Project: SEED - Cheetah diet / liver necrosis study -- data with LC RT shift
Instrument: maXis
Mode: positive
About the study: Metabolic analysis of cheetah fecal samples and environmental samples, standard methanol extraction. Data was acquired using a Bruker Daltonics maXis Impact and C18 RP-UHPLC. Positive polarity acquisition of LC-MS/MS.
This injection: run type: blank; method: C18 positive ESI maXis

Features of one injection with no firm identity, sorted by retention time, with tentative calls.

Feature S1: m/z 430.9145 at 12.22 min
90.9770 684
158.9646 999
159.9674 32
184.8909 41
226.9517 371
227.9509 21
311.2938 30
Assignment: Reads as salt cluster ion (C6H6O12Na7+). (p = 0.84)

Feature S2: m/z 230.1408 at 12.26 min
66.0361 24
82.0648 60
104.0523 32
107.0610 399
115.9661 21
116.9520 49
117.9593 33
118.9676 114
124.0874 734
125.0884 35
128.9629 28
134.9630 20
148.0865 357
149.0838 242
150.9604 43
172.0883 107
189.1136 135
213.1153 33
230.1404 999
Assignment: Ion formula probably C12H16N5+. A better scan would help confirm this. (p = 0.87).
Peaks:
230.1404 C12H16N5+ precursor
189.1136 C10H13N4+ (loss of C2H3N)
148.0865 C8H10N3+ (loss of C4H6N2)
124.0874 C6H10N3+
107.0610 C6H7N2+
82.0648 C5H8N+

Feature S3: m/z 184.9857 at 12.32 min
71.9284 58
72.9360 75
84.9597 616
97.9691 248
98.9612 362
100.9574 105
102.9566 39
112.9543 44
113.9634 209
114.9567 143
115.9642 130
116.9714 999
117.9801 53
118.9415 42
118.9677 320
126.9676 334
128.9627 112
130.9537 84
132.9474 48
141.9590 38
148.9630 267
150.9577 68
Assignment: Reads as inorganic or metal-containing ion. (p = 0.80)
